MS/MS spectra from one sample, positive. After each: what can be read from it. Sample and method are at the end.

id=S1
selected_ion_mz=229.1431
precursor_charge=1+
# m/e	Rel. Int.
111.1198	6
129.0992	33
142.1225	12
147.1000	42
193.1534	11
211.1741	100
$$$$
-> Best ion formula, uncertain: C12H21O4+. A better scan would help confirm this. Some main peaks are unassigned, so the spectrum may be mixed. Eluted at 271 s.

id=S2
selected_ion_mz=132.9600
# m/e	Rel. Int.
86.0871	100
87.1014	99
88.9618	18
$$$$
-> Reads as inorganic or metal-containing ion. A better scan would help confirm this. Eluted at 272 s.

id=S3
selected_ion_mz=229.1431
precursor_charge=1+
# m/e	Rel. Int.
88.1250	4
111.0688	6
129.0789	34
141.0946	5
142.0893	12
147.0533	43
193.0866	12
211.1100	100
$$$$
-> Composition C12H21O4+; not identified further. A better scan would help confirm this. Some main peaks are unassigned, so the spectrum may be mixed. Eluted at 273 s.

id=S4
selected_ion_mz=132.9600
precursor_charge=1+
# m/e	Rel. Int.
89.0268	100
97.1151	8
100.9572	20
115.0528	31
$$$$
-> Reads as inorganic or metal-containing ion. A better scan would help confirm this. Eluted at 273 s.

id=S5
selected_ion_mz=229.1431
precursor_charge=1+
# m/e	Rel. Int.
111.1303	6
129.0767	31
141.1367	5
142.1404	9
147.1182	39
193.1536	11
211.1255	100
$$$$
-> Best ion formula, uncertain: C12H21O4+. A better scan would help confirm this. Some main peaks are unassigned, so the spectrum may be mixed. Eluted at 274 s.

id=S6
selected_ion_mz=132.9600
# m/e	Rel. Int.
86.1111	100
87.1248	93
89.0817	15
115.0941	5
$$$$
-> Reads as inorganic or metal-containing ion. A better scan would help confirm this. Eluted at 274 s.

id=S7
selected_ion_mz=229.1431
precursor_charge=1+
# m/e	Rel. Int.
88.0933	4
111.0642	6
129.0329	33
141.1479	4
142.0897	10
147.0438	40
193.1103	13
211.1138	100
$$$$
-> Best ion formula, uncertain: C12H21O4+. A better scan would help confirm this. Some main peaks are unassigned, so the spectrum may be mixed. Eluted at 275 s.

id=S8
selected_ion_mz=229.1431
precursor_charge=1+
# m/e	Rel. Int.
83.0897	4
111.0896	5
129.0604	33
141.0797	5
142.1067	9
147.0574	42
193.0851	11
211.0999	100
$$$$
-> Best ion formula, uncertain: C12H21O4+. A better scan would help confirm this. Some main peaks are unassigned, so the spectrum may be mixed. Eluted at 276 s.

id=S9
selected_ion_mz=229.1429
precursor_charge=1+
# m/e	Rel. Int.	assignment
111.0913	6
129.0771	31
142.1236	10
147.0714	43
193.1323	13
211.1342	100	C12H19O3+ (loss of H2O)
$$$$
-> Best ion formula, uncertain: C12H21O4+. A better scan would help confirm this. Eluted at 277 s.

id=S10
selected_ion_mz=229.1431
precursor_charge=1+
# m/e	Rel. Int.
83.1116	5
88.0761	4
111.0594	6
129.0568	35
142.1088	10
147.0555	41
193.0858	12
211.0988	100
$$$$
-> Best ion formula, uncertain: C12H21O4+. A better scan would help confirm this. Some main peaks are unassigned, so the spectrum may be mixed. Eluted at 278 s.

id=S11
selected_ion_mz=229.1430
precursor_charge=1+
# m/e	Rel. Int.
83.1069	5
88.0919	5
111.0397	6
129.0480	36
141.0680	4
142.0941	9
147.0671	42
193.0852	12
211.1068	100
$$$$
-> Composition C12H21O4+; not identified further. A better scan would help confirm this. Some main peaks are unassigned, so the spectrum may be mixed. Eluted at 279 s.

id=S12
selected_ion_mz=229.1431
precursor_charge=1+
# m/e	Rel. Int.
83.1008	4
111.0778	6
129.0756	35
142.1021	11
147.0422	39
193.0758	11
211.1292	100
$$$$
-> Best ion formula, uncertain: C12H21O4+. A better scan would help confirm this. Eluted at 280 s.

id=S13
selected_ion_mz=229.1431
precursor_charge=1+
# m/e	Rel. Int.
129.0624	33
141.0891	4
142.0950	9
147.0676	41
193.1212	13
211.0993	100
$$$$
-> Best ion formula, uncertain: C12H21O4+. A better scan would help confirm this. Some main peaks are unassigned, so the spectrum may be mixed. Eluted at 281 s.

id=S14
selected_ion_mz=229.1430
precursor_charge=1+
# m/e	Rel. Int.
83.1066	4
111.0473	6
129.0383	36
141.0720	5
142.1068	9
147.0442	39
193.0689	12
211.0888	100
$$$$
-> Best ion formula, uncertain: C12H21O4+. A better scan would help confirm this. Some main peaks are unassigned, so the spectrum may be mixed. Eluted at 282 s.

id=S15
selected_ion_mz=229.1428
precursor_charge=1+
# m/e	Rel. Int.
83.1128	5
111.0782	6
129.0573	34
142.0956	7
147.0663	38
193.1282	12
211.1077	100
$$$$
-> Best ion formula, uncertain: C12H21O4+. A better scan would help confirm this. Some main peaks are unassigned, so the spectrum may be mixed. Eluted at 283 s.

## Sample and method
Organism or sample type: Homo sapiens
Instrument: LTQ Orbitrap Velos (Thermo Scientific)
Material: maternal plasma
Project: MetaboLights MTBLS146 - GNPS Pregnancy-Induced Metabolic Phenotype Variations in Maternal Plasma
Keywords: Homo sapiens
